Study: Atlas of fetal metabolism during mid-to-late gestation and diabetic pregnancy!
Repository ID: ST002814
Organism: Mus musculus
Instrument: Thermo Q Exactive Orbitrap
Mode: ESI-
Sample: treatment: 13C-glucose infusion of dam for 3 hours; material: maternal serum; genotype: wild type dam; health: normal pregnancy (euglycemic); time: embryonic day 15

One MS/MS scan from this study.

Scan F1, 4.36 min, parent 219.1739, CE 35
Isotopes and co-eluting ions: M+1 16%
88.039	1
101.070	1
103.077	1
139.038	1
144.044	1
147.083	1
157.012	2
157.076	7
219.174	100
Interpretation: Composition C15H23O-; not identified further. A better scan would help confirm this.
